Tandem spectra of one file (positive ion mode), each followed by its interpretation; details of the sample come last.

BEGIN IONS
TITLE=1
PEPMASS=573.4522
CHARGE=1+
107.0856 91 C8H11+
109.1013 56 C8H13+
119.0856 54 C9H11+
121.1012 100
123.1169 50
133.1012 97 C10H13+
135.1168 73 C10H15+
147.1169 63 C11H15+
159.1170 82 C12H15+
161.1326 71 C12H17+
171.1169 70 C13H15+
173.1326 77 C13H17+
175.1483 72 C13H19+
179.1431 74 C12H19O+
END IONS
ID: Ion formula probably C36H61O5+. Retention time: 8.3 min.

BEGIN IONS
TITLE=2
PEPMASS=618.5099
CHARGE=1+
107.0855 64 C8H11+
119.0857 49 C9H11+
121.1012 73
133.1013 100 C10H13+
135.1169 74 C10H15+
147.1169 63 C11H15+
159.1169 92 C12H15+
161.1327 75 C12H17+
171.1170 71 C13H15+
173.1326 72 C13H17+
175.1483 60 C13H19+
179.1432 64 C12H19O+
185.1326 48 C14H17+
187.1481 49 C14H19+
END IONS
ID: Ion formula probably C38H68NO5+. Retention time: 8.4 min.

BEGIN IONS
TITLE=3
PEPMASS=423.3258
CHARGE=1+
109.1013 37 C8H13+
123.0418 43
123.0804 25
123.1168 24
133.1013 31 C10H13+
145.1012 28 C11H13+
159.1170 51 C12H15+
171.1170 92 C13H15+
173.1326 30 C13H17+
183.1169 30 C14H15+
185.1330 35 C14H17+
211.1481 41 C16H19+
225.1638 41 C17H21+
423.3267 100 C29H43O2+ precursor
END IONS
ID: Ion formula probably C29H43O2+. Retention time: 8.4 min.

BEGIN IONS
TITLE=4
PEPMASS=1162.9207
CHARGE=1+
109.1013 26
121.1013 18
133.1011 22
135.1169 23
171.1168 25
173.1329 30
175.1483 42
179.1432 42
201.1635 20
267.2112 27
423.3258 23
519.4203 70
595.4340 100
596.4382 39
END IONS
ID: Small ions: 173.1329 C13H17+, 171.1168 C13H15+, 135.1169 C10H15+, 133.1011 C10H13+, 109.1013 C8H13+. Formula: undetermined. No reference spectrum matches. Retention time: 8.4 min.

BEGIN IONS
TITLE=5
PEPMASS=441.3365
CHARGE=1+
121.1014 23
123.0417 100
133.1013 37 C10H13+
137.0574 49
147.1166 21 C11H15+
159.1170 24 C12H15+
171.1171 30 C13H15+
181.0836 26
189.1273 28 C13H17O+
237.1100 29
251.1259 24
311.1465 27
423.3265 23 C29H43O2+ loss of H2O
441.3406 24 C29H45O3+ precursor
END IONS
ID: Ion formula probably C29H45O3+. Retention time: 8.4 min.

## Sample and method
Sample origin: Streptomyces sp.
Instrument: Q Exactive
Study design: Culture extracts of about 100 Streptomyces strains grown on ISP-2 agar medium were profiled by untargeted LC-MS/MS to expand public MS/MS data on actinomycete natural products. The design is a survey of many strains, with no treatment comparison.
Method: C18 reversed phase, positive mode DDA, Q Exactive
Extract: methanol
Medium: ISP-2 agar
Material: culture extract
Time: 14 days
Study: 100 actinobacteria strains in ISP-2 media
